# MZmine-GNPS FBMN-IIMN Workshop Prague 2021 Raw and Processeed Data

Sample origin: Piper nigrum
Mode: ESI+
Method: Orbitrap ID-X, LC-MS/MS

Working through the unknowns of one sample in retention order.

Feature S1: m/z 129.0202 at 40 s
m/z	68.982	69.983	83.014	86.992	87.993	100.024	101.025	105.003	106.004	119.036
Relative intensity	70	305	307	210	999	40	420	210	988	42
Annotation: Mass differences fit CO to 101.025, CH2O2 to 83.014.

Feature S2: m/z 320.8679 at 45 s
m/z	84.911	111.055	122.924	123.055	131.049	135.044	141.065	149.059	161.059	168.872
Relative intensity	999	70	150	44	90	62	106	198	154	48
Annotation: By mass alone: 111.055 C5H7N2O+.

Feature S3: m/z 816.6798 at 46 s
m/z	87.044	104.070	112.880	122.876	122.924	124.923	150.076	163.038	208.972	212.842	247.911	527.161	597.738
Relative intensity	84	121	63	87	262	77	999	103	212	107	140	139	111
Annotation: By mass alone: 150.076 C5H12NO4+, 104.070 C4H10NO2+, 87.044 C4H7O2+.

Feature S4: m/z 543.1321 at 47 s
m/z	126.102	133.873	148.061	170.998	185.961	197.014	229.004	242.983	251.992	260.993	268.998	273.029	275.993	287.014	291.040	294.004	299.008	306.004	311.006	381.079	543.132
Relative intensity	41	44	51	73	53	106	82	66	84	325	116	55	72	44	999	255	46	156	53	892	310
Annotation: Mass differences fit C6H10O5 to 381.079. By mass alone: 148.061 C6H6N5+.

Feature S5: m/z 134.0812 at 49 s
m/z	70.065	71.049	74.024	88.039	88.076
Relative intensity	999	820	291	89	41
assignment	C4H8N+ loss of CH2O2 + H2O	C4H7O+ loss of CH5NO2	C2H4NO2+ loss of C3H8O	C3H6NO2+ loss of C2H6O	C4H10NO+ loss of CH2O2
Annotation: [M+H]+ of C5H11NO3, probably NC(CCCO)C(=O)O. Class: Carboxylic acids and derivatives.
Ranked candidates for C5H11NO3 [M+H]+: NC(CCCO)C(=O)O 71% | none of these 29%

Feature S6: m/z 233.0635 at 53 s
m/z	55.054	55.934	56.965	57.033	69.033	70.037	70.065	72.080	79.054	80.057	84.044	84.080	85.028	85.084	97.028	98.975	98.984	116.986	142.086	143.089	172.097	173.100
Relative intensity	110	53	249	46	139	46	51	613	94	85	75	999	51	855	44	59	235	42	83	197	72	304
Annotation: By mass alone: 84.044 C4H6NO+, 79.054 C6H7+, 70.065 C4H8N+, 69.033 C4H5O+, 55.054 C4H7+.

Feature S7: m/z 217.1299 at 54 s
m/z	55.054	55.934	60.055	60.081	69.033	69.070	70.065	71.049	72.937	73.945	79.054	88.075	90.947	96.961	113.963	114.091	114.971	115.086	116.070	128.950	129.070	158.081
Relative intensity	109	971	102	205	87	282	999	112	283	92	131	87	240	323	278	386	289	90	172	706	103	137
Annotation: Tentative composition C8H17N4O3+. Another ion of the same compound would help confirm this. Much of the strong signal is not assigned to this ion.

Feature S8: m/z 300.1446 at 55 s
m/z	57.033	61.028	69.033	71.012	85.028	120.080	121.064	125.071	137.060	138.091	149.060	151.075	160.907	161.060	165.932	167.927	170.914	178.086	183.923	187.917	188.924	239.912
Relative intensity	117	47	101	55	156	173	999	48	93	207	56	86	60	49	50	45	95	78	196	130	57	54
assignment	C3H5O+	C2H5O2+	C4H5O+	C3H3O2+	C4H5O2+	C8H10N+ loss of C6H12O6	C8H9O+ loss of C6H13NO5	-	C8H9O2+ loss of C6H13NO4	C8H12NO+ loss of C6H10O5	C9H9O2+ loss of C5H13NO4	C9H11O2+ loss of C5H11NO4	-	C10H9O2+ loss of C4H13NO4	-	-	-	C10H12NO2+ loss of C4H10O4	-	-	-	-
Annotation: Likely formula C14H21NO6 ([M+H]+, ion C14H22NO6+).
